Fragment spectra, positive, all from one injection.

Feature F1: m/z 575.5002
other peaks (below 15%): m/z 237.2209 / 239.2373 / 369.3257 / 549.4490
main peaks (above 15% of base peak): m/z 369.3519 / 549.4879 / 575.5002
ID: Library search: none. Tentative formulas, best first: C37H67O4+ (54% of fragment height). Retention time: 5.2 min.

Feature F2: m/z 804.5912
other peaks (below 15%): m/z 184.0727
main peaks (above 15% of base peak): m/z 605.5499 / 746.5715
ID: Tentative composition C47H83NO7P+. Likely class: Glycerophospholipids. This scan alone may not settle the call. Confidence 0.88. Retention time: 7.4 min.
Peak assignments: 605.5499 C39H73O4+

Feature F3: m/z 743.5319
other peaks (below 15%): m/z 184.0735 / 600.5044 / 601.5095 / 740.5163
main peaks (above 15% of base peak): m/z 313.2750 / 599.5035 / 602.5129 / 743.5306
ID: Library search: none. Tentative formulas, best first: C40H76N2O8P+ (89% of fragment height). Mass differences fit C2H8NO4P to 602.5129. Retention time: 6.4 min.

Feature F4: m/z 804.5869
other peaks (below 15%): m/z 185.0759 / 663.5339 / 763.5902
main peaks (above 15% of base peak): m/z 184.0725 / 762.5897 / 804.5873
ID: Tentative composition C47H83NO7P+. This scan alone may not settle the call. Confidence 0.79. Retention time: 6.7 min.
Peak assignments: 804.5873 C47H83NO7P+ (precursor); 762.5897 C46H83O6P+•; 184.0725 C5H15NO4P+

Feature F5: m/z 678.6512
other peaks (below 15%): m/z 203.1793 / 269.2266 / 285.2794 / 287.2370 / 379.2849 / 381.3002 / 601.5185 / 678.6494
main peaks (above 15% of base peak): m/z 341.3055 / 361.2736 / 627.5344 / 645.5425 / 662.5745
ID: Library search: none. Tentative formulas, best first: C42H84N3O3+ (53% of fragment height). Retention time: 8.0 min.

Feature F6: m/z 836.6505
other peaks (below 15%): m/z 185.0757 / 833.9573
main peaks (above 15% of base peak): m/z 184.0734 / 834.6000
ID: Tentative composition C49H91NO7P+. Likely class: Glycerophospholipids. Confidence 0.81. Retention time: 6.8 min.
Peak assignments: 184.0734 C5H15NO4P+

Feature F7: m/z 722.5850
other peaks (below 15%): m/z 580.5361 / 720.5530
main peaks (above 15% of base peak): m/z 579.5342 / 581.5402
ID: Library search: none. Tentative formulas, best first: C43H81NO5P+ (87% of fragment height). Retention time: 7.3 min.

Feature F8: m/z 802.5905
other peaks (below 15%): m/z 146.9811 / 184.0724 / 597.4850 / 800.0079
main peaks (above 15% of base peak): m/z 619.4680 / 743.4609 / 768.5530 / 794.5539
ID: Tentative composition C44H85NO9P+. This scan alone may not settle the call. Retention time: 5.7 min.

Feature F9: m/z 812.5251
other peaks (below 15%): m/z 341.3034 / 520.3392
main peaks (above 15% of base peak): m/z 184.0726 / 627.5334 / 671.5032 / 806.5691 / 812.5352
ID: Tentative composition C47H75NO8P+. This scan alone may not settle the call. Confidence 0.78. Retention time: 5.8 min.
Peak assignments: 671.5032 C45H67O4+; 627.5334 C41H71O4+; 341.3034 C21H41O3+; 184.0726 C5H15NO4P+

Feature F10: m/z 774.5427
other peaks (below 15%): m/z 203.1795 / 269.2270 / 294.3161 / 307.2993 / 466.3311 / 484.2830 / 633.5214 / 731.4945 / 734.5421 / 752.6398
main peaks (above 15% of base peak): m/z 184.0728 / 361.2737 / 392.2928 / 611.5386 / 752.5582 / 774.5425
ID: Composition C43H78NNaO7P+; not identified further. This ion alone may not settle the call. Confidence 0.95. Retention time: 7.3 min.
Peak assignments: 774.5425 C43H78NNaO7P+ (precursor); 731.4945 C41H73NaO7P+ (loss of C2H5N); 361.2737 C23H37O3+; 307.2993 C21H39O+; 294.3161 C20H40N+; 269.2270 C20H29+; 203.1795 C15H23+

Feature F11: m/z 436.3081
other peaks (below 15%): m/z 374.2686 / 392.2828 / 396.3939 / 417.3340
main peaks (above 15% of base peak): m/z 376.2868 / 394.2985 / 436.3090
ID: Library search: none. No confident formula. Mass differences fit C2H2O to 394.2985, C2H4O2 to 376.2868. Retention time: 4.5 min.

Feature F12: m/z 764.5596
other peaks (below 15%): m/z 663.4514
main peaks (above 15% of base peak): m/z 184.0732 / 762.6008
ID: Tentative composition C44H79NO7P+. Much of the strong signal is not assigned to this ion. Retention time: 7.6 min.

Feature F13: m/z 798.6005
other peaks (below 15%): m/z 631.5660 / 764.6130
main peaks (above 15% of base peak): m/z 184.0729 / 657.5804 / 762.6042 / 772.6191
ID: Tentative composition C45H85NO8P+. Retention time: 7.6 min.

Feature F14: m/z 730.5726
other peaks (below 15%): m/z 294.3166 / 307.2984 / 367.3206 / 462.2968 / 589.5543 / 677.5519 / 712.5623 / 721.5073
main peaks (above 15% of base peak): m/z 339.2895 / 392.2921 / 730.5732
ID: A weak lead: PE O-36:2, C41H80NO7P, [M+H]+. Confidence 0.54. Retention time: 7.7 min.
Peak assignments: 730.5732 C41H81NO7P+ (precursor); 712.5623 C41H79NO6P+ (loss of H2O); 589.5543 C39H73O3+; 462.2968 C23H45NO6P+; 339.2895 C21H39O3+

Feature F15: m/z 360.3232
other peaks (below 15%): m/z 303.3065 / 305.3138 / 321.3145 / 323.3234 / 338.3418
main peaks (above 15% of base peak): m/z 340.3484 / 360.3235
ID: Composition C22H43NNaO+; not identified further. This ion alone may not settle the call. Retention time: 4.5 min.

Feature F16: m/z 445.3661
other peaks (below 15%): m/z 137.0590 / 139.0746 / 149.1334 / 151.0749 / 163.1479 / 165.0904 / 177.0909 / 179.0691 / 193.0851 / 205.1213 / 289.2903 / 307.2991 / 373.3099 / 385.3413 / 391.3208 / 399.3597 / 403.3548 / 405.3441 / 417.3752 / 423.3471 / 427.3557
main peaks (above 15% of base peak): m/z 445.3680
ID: Tentative composition C29H49O3+. This scan alone may not settle the call. Confidence 0.85. Retention time: 5.0 min.
Peak assignments: 445.3680 C29H49O3+ (precursor); 427.3557 C29H47O2+ (loss of H2O); 403.3548 C27H47O2+ (loss of C2H2O); 399.3597 C28H47O+ (loss of CH2O2); 391.3208 C25H43O3+ (loss of C4H6); 373.3099 C25H41O2+ (loss of C4H8O); 307.2991 C21H39O+; 289.2903 C21H37+; 205.1213 C13H17O2+; 193.0851 C11H13O3+; 179.0691 C10H11O3+; 177.0909 C11H13O2+; 165.0904 C10H13O2+; 163.1479 C12H19+; 151.0749 C9H11O2+; 139.0746 C8H11O2+; 137.0590 C8H9O2+

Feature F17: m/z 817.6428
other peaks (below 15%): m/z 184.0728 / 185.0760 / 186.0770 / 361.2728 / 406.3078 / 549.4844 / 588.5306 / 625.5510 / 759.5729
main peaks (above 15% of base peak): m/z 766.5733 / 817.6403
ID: Tentative composition C45H90N2O8P+. This ion alone may not settle the call. Retention time: 7.5 min.

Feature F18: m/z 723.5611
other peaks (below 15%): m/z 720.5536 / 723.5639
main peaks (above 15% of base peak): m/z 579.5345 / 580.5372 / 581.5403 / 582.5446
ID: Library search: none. Tentative formulas, best first: C38H80N2O8P+ (85% of fragment height). Retention time: 7.3 min.

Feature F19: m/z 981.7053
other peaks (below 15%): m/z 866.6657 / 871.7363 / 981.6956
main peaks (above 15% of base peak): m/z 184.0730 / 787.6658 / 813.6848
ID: Tentative composition C58H98N2O8P+. Confidence 0.56. Retention time: 7.8 min.
Peak assignments: 981.6956 C58H98N2O8P+ (precursor); 184.0730 C5H15NO4P+

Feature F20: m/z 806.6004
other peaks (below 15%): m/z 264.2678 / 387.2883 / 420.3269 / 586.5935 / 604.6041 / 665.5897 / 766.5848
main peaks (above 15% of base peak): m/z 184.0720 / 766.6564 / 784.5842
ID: Tentative composition C47H85NO7P+. This scan alone may not settle the call. Retention time: 7.9 min.

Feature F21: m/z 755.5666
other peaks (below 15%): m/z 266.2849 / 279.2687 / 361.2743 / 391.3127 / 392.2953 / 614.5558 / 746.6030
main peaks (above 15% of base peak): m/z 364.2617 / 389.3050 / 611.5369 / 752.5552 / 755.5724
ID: Tentative composition C42H80N2O7P+. This scan alone may not settle the call. Retention time: 7.1 min.

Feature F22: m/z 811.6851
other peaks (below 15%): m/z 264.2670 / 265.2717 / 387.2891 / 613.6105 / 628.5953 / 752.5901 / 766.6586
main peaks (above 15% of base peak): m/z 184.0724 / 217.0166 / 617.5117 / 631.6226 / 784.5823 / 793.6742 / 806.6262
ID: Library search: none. No confident formula. Mass differences fit H2O to 793.6742, C6H12O6 to 631.6226. Retention time: 7.9 min.

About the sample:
Organism: Rattus norvegicus
Preparation in this study: Lipid extraction from supraspinatus muscle.
Run details: time: 60 days after surgery; material: supraspinatus muscle; setting: right shoulder; health: rotator cuff tear
Study: Metabolomics Workbench ST000666 - GNPS - Rat Rotator Cuff Lipidomics
Tags: Metabolomics Workbench, ST000666, MS analysis
